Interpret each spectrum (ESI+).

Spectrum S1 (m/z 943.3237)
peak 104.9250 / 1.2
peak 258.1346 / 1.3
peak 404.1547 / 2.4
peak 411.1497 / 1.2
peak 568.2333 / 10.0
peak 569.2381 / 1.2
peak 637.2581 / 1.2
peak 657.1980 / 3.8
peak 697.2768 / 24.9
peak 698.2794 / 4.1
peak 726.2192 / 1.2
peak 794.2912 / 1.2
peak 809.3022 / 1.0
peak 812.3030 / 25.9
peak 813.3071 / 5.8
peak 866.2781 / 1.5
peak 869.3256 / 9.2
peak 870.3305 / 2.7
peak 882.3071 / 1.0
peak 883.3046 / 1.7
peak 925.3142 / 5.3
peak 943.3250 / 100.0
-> Precursor loses H2O to 925.3142, C2H2O3 to 869.3256. No confident formula. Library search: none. Eluted at 0.6 min.

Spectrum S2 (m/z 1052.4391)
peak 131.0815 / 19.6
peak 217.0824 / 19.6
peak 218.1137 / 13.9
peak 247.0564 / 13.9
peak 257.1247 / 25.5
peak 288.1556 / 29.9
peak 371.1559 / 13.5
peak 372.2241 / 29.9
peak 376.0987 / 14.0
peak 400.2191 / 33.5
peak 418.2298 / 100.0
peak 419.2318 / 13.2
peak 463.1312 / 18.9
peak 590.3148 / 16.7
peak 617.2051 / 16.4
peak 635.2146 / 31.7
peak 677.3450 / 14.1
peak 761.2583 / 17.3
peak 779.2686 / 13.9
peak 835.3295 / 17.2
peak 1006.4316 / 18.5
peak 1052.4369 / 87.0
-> Precursor loses CH2O2 to 1006.4316. Low-mass fragments fit 131.0815 C5H11N2O2+. No confident formula. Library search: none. Eluted at 1.7 min.

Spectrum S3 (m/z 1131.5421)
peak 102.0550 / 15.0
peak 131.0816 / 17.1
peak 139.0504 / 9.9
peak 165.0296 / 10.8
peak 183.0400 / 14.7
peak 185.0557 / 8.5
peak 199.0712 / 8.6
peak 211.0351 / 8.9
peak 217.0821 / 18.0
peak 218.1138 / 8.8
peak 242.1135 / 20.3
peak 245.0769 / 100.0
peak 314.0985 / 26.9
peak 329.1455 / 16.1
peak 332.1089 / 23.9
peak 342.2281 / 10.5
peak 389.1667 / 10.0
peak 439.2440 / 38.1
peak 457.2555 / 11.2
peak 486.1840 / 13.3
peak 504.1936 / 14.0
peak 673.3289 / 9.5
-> Low-mass fragments fit 139.0504 C6H7N2O2+, 131.0816 C5H11N2O2+, 102.0550 C4H8NO2+. No confident formula. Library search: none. Eluted at 6.0 min.

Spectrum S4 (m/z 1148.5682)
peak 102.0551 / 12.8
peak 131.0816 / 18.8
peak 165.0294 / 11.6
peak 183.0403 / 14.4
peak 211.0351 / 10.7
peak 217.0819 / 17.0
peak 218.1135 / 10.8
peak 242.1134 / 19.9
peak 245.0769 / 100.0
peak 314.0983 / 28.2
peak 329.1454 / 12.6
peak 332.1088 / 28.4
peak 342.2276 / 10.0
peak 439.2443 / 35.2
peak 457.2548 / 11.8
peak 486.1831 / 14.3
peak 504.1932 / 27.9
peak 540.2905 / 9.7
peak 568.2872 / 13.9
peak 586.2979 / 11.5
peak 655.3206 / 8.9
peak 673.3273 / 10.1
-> Low-mass fragments fit 131.0816 C5H11N2O2+, 102.0551 C4H8NO2+. No confident formula. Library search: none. Eluted at 6.0 min.

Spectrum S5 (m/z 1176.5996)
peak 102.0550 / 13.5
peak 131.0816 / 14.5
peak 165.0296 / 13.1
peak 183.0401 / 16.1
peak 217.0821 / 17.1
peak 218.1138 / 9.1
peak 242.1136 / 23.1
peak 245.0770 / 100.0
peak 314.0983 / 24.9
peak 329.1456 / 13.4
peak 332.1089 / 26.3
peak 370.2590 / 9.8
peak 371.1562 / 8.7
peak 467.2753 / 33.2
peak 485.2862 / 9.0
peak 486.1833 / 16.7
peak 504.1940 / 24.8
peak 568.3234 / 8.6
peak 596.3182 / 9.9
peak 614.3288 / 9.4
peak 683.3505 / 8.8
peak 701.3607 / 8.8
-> Low-mass fragments fit 131.0816 C5H11N2O2+, 102.0550 C4H8NO2+. No confident formula. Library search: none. Eluted at 6.7 min.

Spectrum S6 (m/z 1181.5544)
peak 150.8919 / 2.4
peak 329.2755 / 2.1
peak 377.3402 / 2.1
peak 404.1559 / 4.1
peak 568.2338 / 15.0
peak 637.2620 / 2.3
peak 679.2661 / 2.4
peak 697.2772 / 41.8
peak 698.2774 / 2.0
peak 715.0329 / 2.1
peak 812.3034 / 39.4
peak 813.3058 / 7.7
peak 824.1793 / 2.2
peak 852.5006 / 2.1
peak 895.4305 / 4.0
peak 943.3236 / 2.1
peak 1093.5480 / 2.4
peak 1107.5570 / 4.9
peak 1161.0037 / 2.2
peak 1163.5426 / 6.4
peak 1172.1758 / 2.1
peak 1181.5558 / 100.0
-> Precursor loses H2O to 1163.5426, C2H2O3 to 1107.5570. No confident formula. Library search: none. Eluted at 6.7 min.

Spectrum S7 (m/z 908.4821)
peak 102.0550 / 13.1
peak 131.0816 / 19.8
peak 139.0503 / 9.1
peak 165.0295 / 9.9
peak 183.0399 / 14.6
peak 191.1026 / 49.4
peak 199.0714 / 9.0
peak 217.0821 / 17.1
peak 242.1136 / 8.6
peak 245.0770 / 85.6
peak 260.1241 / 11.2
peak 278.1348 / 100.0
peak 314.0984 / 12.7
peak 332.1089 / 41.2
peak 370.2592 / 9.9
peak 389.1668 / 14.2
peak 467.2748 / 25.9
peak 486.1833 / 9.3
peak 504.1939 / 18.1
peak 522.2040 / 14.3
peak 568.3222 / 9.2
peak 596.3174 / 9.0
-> Low-mass fragments fit 139.0503 C6H7N2O2+, 131.0816 C5H11N2O2+, 102.0550 C4H8NO2+. No confident formula. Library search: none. Eluted at 6.9 min.

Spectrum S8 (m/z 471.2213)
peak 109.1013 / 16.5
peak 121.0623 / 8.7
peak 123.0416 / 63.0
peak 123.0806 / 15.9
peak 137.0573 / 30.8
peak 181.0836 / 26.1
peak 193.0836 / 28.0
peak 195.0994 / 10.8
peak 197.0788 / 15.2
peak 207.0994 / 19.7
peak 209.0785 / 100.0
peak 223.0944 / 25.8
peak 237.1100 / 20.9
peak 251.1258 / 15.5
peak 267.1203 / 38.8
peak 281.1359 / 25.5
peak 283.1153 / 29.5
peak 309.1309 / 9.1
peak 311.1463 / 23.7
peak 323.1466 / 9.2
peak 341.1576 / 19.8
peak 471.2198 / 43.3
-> Low-mass fragments fit 123.0806 C8H11O+, 109.1013 C8H13+. Candidate ion formulas, none certain: C21H36NaO10+ (100% of fragment height). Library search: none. Eluted at 8.2 min.

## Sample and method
Source: Mitsuaria sp. BK045
Mass spectrometer: Q Exactive
Study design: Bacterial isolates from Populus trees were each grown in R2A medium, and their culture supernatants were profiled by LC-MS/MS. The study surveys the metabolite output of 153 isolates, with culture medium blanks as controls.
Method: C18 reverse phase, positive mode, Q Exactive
Strain: Mitsuaria sp. BK045
Material: culture supernatant
Medium: R2A
Extract: methanol-water (1:1)
Dataset: Populus trees 153 microbial isolates
